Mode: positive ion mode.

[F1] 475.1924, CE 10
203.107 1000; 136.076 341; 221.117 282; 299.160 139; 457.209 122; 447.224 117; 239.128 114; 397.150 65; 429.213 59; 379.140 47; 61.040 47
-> Mass differences fit C6H8O6 to 299.160. By mass alone: 136.076 C8H10NO+. Commonly read as 136.076 (tyrosine immonium), though other structures fit. No formula scored well. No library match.

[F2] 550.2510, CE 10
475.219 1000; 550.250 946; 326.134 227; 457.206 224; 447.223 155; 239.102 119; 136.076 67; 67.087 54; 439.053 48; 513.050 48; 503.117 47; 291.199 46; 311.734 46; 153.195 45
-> Likely formula C25H35N5O9 ([M+H]+, ion C25H36N5O9+). A better scan would help confirm this. Estimated probability 0.74.
Fragment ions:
- 550.250 C25H36N5O9+ precursor
- 475.219 C23H31N4O7+ loss of C2H5NO2
- 457.206 C20H31N3O9+•
- 447.223 C22H31N4O6+
- 239.102 C11H15N2O4+
- 136.076 C8H10NO+

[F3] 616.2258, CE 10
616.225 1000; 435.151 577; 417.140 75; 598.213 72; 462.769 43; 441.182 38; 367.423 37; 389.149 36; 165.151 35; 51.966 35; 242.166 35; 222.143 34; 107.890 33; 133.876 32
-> Likely formula C28H33N5O11 ([M+H]+, ion C28H34N5O11+). A better scan would help confirm this. Estimated probability 0.93.
Structure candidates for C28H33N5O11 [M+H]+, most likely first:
- NC(CC(=O)O)C(=O)NCC(=O)NC(CC(=O)O)C(=O)NC(Cc1ccccc1)C(=O)NC(Cc1ccc(O)cc1)C(=O)O (in silico), p=19%
- not listed, p=81%
Fragment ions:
- 616.225 C28H34N5O11+ precursor
- 441.182 C27H25N2O4+
- 435.151 C19H23N4O8+
- 389.149 C23H21N2O4+
- 242.166 C15H20N3+

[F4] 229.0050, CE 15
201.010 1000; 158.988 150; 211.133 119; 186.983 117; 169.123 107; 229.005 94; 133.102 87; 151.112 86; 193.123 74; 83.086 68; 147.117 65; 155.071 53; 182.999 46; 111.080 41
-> Mass differences fit CO to 201.010. No formula scored well. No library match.

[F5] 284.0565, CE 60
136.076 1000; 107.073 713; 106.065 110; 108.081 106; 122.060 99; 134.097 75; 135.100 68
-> Tentatively Cc1c(OCC(F)(F)F)ccnc1CS(=O)CO or a related isomer (C10H12F3NO3S, [M+H]+). Estimated probability 0.59.
Structure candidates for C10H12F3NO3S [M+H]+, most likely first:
- Cc1c(OCC(F)(F)F)ccnc1CS(=O)CO, p=7%
- Cc1c(OCC(F)(F)F)ccnc1CS(C)(=O)=O, p=4%
- not listed, p=89%
Fragment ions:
- 136.076 C8H10NO+
- 134.097 C9H12N+
- 122.060 C7H8NO+
- 108.081 C7H10N+
- 107.073 C7H9N+•
- 106.065 C7H8N+

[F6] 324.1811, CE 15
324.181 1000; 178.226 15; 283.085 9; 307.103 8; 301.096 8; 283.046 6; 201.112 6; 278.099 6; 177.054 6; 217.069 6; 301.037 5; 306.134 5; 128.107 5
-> Ion formula probably C17H26NO5+. A better scan would help confirm this.

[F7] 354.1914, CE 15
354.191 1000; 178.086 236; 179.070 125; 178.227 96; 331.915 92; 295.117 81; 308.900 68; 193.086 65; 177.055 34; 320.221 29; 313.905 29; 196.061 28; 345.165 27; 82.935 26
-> Likely formula C18H27NO6 ([M+H]+, ion C18H28NO6+). A better scan would help confirm this. Estimated probability 0.89.
Fragment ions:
- 354.191 C18H28NO6+ precursor
- 295.117 C15H19O6+ loss of C3H9N
- 196.061 C9H10NO4+
- 193.086 C11H13O3+
- 179.070 C10H11O3+
- 178.086 C10H12NO2+
- 177.055 C10H9O3+

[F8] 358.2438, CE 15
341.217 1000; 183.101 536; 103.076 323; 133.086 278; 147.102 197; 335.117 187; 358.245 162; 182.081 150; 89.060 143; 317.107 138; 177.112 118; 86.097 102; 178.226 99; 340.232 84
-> Likely formula C15H32O8 ([M+NH4]+, ion C15H36NO8+). Likely class: Organooxygen compounds. Estimated probability 0.74.
Structure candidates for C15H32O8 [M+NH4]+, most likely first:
- COCCOCCOCCOCCOCCOCCOCCO, p=45%
- COCCOCCOCCOCOCCOCCOCCOC, p=6%
- not listed, p=49%
Fragment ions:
- 358.245 C15H36NO8+ precursor
- 341.217 C15H33O8+ loss of NH3
- 183.101 C10H15O3+
- 182.081 C9H12NO3+
- 177.112 C8H17O4+
- 147.102 C7H15O3+
- 133.086 C6H13O3+
- 103.076 C5H11O2+
- 89.060 C4H9O2+

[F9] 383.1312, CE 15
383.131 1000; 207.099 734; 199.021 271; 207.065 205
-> Likely formula C16H24O9 ([M+Na]+, ion C16H24NaO9+). A better scan would help confirm this. Estimated probability 0.73.
Fragment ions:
- 383.131 C16H24NaO9+ precursor
- 207.099 C10H16NaO3+
- 207.065 C11H11O4+
- 199.021 C6H8NaO6+

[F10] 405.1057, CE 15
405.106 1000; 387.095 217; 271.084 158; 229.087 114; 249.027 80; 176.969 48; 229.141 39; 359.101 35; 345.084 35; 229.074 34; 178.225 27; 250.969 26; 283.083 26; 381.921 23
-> Mass differences fit H2O to 387.095, CH2O2 to 359.101, C2H4O2 to 345.084, C6H8O6 to 229.074. No formula scored well. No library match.

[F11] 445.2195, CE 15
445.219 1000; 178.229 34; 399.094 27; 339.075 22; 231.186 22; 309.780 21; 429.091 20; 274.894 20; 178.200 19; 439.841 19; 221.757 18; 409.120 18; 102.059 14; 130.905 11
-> Ion formula probably C21H29N6O5+. A better scan would help confirm this.

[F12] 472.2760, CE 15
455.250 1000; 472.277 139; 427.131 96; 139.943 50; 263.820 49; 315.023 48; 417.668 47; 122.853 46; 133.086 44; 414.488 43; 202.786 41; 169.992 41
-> Likely formula C20H38O11 ([M+NH4]+, ion C20H42NO11+). A better scan would help confirm this. Estimated probability 0.70.
Fragment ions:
- 472.277 C20H42NO11+ precursor
- 455.250 C20H39O11+ loss of NH3
- 133.086 C6H13O3+

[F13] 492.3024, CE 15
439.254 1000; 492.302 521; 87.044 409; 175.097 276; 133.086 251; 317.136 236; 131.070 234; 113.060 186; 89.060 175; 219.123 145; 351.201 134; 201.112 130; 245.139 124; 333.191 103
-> Tentatively OCCOCCOCCOCCOCCOOCCOCCOCCOCCOCCO or a related isomer (C20H42O12, [M+NH4]+). A better scan would help confirm this. Estimated probability 0.52.
Structure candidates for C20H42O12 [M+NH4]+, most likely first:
- OCCOCCOCCOCCOCCOOCCOCCOCCOCCOCCO, p=16%
- not listed, p=84%
Fragment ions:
- 492.302 C20H46NO12+ precursor
- 439.254 C20H39O10+ loss of 2 H2O + NH3
- 245.139 C12H21O5+
- 219.123 C10H19O5+
- 201.112 C10H17O4+
- 175.097 C8H15O4+
- 133.086 C6H13O3+
- 131.070 C6H11O3+
- 113.060 C6H9O2+
- 89.060 C4H9O2+
- 87.044 C4H7O2+

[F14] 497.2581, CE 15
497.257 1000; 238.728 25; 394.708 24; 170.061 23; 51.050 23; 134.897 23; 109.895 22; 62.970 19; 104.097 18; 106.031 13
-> Ion formula C20H42NaO12+; adduct and structure open. This ion alone may not settle the call.

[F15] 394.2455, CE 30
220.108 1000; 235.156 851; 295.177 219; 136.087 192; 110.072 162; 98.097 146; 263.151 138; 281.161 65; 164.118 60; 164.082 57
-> Likely formula C19H31N5O4 ([M+H]+, ion C19H32N5O4+). Estimated probability 0.71.
Fragment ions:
- 295.177 C14H23N4O3+ loss of C5H9NO
- 281.161 C13H21N4O3+
- 263.151 C13H19N4O2+
- 235.156 C12H19N4O+
- 220.108 C11H14N3O2+
- 164.118 C9H14N3+
- 164.082 C8H10N3O+
- 136.087 C7H10N3+
- 110.072 C5H8N3+
- 98.097 C6H12N+

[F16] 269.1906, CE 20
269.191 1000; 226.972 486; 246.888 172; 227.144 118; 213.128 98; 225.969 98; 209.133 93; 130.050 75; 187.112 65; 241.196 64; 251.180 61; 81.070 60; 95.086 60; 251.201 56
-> Mass differences fit H2O to 251.180, CO to 241.196, C3H6 to 227.144, C4H8 to 213.128. By mass alone: 95.086 C7H11+, 81.070 C6H9+. No formula scored well. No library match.

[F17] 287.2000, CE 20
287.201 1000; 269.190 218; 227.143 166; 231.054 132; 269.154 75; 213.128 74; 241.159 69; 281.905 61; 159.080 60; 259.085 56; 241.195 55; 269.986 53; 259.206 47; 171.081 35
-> Mass differences fit H2O to 269.190, CO to 259.206, CH2O2 to 241.195, C2H6O to 241.159. By mass alone: 159.080 C11H11O+. No formula scored well. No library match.

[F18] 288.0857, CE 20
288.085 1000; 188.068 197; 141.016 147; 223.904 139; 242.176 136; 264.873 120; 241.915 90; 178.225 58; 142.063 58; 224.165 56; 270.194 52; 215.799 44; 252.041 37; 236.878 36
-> Ion formula probably C13H15NNaO5+. A better scan would help confirm this.

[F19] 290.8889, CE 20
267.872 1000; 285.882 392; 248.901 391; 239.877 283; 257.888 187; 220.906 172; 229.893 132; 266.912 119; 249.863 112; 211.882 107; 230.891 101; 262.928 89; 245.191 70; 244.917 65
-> Reads as inorganic or metal-containing ion. Estimated probability 0.80.

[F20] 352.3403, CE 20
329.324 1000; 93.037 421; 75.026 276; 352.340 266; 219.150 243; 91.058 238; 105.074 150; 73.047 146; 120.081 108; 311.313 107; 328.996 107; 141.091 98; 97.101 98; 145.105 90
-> By mass alone: 141.091 C8H13O2+, 120.081 C8H10N+, 97.101 C7H13+. No formula scored well. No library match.

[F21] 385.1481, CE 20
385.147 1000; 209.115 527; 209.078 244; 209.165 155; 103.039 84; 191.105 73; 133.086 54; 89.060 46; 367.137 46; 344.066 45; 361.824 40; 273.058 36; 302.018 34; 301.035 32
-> Mass differences fit C6H8O6 to 209.115. By mass alone: 133.086 C6H13O3+, 103.039 C4H7O3+, 89.060 C4H9O2+. Formula candidates: C16H26NaO9+, score 0.09. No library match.

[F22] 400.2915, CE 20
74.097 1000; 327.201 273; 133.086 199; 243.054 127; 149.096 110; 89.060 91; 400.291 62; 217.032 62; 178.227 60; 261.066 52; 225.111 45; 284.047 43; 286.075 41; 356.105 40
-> By mass alone: 149.096 C10H13O+, 133.086 C6H13O3+, 89.060 C4H9O2+, 74.097 C4H12N+. Commonly read as 133.086 (polyethylene glycol unit), though other structures fit. No formula scored well. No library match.

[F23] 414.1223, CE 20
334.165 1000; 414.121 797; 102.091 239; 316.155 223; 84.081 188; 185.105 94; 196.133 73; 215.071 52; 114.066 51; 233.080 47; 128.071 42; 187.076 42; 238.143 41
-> Mass differences fit SO3 to 334.165. By mass alone: 114.066 C4H8N3O+, 102.091 C5H12NO+, 84.081 C5H10N+. Commonly read as 84.081 (lysine or pipecolate immonium), though other structures fit. No formula scored well. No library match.

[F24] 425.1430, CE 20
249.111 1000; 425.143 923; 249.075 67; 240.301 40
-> Ion formula probably C18H26NaO10+. A better scan would help confirm this. Estimated probability 0.78.
Fragment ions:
- 425.143 C18H26NaO10+ precursor
- 249.111 C12H18NaO4+

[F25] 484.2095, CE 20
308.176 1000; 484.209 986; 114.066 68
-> Ion formula probably C25H30N3O7+. A better scan would help confirm this. Estimated probability 0.73.
Structure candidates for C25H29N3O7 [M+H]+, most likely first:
- CCN(C(=O)Cc1c(-c2ccc(C)cc2)nc2ccc(C)cn12)C1OC(C(=O)O)C(O)C(O)C1O (in silico), p=14%
- not listed, p=86%
Fragment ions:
- 484.209 C25H30N3O7+ precursor
- 308.176 C19H22N3O+
- 114.066 C4H8N3O+

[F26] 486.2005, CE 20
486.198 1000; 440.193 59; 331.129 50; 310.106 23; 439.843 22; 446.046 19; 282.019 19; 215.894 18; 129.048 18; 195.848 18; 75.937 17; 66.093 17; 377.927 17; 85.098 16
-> Ion formula probably C26H27F3N3O3+.

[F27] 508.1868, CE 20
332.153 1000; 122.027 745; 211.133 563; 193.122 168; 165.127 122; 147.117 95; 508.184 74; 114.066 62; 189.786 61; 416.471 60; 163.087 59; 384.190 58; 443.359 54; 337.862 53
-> By mass alone: 165.127 C11H17O+, 147.117 C11H15+, 114.066 C4H8N3O+. Formula candidates: C22H30N5O7S+, score 0.15. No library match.

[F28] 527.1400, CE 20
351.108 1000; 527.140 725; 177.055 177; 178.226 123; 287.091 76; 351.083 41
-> Mass differences fit C6H8O6 to 351.108. Formula candidates: C20H29N2NaO11P+, score 0.11. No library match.

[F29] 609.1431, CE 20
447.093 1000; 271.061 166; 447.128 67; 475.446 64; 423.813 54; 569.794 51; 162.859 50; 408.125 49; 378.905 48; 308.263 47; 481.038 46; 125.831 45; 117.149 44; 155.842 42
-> Formula candidates: C25H30NaO16+, score 0.10. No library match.

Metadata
Study organism: Homo sapiens
Dataset: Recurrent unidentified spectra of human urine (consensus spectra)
